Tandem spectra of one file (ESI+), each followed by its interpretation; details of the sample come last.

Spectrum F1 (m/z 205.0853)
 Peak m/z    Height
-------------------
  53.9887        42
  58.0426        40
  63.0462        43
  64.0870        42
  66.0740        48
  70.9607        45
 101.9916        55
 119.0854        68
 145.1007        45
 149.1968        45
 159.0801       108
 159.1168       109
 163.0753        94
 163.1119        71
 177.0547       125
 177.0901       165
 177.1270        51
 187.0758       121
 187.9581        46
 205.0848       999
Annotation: The ion is C12H13O3+. Retention 0.3 min.

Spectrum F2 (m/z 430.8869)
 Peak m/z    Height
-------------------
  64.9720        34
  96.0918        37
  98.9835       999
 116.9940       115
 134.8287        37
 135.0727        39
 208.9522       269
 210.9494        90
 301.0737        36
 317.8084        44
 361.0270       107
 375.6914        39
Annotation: Likely inorganic or metal-containing ion. Confidence 0.80. Retention 0.4 min.

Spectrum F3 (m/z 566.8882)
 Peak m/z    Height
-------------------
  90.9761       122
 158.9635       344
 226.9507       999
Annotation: Likely inorganic or metal-containing ion. Confidence 0.80. Retention 0.6 min.

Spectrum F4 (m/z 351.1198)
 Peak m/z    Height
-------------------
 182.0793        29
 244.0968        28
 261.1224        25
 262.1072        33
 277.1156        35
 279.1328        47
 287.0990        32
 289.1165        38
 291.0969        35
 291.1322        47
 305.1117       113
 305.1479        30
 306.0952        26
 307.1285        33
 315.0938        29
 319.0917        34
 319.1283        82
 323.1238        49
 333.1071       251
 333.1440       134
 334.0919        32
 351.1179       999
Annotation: Losses from the precursor: NH3 to 334.0919, CO to 323.1238, CO2 to 307.1285. Formula: undetermined. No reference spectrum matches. Retention 1.0 min.

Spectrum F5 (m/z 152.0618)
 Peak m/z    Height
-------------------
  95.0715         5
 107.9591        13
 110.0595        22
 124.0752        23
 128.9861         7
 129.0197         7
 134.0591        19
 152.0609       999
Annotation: Formula: undetermined. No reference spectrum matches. Retention 0.8 min.

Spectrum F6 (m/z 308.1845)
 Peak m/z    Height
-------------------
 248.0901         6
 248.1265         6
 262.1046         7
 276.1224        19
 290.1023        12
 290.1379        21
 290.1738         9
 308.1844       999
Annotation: Tentative composition C17H26NO4+. A better scan would help confirm this. Retention 0.7 min.

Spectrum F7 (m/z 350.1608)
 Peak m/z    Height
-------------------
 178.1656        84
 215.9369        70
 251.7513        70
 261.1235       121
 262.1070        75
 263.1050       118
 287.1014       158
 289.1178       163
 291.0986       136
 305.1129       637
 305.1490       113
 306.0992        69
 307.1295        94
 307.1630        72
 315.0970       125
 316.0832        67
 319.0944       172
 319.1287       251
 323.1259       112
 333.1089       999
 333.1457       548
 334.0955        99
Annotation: Likely metal adduct ion. Confidence 0.85. Retention 1.1 min.

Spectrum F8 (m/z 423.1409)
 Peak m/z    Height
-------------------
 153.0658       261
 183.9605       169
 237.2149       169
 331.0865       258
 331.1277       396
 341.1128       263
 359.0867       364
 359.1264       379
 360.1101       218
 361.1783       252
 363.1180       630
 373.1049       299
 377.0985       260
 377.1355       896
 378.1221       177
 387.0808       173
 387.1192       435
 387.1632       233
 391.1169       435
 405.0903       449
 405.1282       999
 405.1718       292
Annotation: Losses from the precursor: 2 H2O to 387.1192, CH2O2 to 377.1355, C2H6O to 377.0985, C2H4O2 to 363.1180. Formula: undetermined. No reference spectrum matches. Retention 1.0 min.

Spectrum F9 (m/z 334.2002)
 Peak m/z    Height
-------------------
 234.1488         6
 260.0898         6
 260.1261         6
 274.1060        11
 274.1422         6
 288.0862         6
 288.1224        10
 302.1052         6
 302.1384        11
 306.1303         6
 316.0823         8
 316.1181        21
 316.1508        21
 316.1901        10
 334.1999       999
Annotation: Tentative composition C19H28NO4+. A better scan would help confirm this. Retention 0.7 min.

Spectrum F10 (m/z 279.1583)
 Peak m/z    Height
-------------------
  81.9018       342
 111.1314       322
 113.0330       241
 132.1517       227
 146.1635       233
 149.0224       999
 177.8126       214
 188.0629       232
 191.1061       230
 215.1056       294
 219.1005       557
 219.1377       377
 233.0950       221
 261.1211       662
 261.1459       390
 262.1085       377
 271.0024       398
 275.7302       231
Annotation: Likely formula C16H22O4 ([M+H]+, ion C16H23O4+). Retention 0.8 min.

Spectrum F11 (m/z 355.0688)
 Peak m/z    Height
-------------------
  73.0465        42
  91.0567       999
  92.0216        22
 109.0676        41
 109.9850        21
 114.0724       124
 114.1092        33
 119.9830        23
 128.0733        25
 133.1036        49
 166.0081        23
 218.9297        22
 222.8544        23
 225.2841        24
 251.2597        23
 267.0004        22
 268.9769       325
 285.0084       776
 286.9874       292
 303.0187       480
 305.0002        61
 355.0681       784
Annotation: Likely siloxane background ion. A better scan would help confirm this. Confidence 0.93. Retention 0.5 min.

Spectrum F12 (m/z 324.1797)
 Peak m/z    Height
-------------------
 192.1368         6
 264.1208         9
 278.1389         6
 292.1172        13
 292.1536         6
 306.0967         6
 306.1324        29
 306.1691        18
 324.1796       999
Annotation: Tentative composition C17H26NO5+. This ion alone may not settle the call. Retention 0.6 min.

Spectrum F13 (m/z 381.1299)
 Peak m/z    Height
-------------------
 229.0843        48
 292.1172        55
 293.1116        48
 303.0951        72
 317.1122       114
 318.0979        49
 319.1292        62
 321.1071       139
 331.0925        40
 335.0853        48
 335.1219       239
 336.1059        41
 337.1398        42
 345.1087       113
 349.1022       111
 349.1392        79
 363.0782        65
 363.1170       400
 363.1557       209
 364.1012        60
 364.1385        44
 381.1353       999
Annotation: Likely metal adduct ion. Confidence 0.64. Retention 1.0 min.

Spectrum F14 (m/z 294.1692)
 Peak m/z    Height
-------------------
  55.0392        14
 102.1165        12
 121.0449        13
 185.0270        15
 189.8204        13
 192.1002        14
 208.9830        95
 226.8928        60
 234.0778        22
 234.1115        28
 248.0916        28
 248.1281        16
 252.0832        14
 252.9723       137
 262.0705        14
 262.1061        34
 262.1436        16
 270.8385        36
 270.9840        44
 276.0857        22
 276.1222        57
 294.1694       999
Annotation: Tentative composition C16H24NO4+. This ion alone may not settle the call. Retention 0.8 min.

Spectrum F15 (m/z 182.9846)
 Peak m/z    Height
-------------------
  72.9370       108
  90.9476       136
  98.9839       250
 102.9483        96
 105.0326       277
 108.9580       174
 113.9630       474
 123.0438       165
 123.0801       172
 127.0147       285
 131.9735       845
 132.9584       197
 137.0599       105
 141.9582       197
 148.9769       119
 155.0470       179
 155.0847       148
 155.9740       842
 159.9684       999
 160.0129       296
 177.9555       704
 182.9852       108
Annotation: Likely inorganic or metal-containing ion. Confidence 0.80. Retention 0.8 min.

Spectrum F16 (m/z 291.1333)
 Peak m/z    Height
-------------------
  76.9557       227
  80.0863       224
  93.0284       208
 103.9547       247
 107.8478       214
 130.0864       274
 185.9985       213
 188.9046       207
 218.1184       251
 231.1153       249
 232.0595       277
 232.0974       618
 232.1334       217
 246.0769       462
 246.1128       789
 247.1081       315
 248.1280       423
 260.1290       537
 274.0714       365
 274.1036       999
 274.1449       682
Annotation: Tentative composition C15H19N2O4+. Retention 1.1 min.

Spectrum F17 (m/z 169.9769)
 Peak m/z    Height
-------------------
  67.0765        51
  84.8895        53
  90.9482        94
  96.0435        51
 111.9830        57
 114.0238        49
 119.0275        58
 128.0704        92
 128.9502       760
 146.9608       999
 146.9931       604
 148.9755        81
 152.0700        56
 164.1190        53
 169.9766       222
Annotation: Likely inorganic or metal-containing ion. Confidence 0.80. Retention 0.8 min.

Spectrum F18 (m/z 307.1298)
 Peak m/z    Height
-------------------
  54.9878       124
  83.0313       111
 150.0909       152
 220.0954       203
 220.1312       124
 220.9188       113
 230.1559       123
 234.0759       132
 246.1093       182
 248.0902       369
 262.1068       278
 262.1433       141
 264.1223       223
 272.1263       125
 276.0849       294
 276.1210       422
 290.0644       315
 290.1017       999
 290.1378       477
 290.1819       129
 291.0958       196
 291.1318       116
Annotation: Losses from the precursor: NH3 to 290.1017, HNCO to 264.1223, CH3NO to 262.1068. Fragments with one fitting formula: 150.0909 C9H12NO+. Formula: undetermined. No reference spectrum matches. Retention 0.9 min.

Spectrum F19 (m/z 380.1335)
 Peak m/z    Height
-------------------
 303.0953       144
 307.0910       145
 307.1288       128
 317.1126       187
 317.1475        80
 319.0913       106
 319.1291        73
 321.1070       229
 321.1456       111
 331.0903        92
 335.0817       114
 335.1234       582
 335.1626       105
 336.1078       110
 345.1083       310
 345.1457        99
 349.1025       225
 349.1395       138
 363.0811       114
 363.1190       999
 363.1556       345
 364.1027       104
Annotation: Likely metal adduct ion. Confidence 0.60. Retention 1.0 min.

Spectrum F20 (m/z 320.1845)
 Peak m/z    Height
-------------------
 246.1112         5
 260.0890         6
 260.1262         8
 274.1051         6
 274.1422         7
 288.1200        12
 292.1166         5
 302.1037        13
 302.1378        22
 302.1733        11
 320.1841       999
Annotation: Tentative composition C18H26NO4+. A better scan would help confirm this. Retention 0.7 min.

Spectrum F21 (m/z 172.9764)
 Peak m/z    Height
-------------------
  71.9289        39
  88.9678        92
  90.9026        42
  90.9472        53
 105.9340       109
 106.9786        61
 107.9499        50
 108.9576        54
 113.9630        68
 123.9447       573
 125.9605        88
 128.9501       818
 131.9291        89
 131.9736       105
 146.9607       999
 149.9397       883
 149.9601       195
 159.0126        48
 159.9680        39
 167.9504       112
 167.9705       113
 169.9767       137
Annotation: Likely inorganic or metal-containing ion. Confidence 0.80. Retention 0.8 min.

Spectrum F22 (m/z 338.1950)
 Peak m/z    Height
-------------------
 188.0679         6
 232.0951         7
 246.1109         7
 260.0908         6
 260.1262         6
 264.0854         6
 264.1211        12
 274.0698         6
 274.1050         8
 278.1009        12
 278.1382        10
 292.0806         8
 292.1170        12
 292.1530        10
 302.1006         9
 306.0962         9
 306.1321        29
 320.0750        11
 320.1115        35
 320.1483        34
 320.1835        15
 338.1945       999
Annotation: Tentative composition C18H28NO5+. This ion alone may not settle the call. Retention 0.7 min.

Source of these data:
Source given for the study: environmental samples
Instrument: Q Exactive
This injection: material: deep seawater dissolved organic matter; setting: Eastern Tropical North Pacific, deep water (>500 m)
Project: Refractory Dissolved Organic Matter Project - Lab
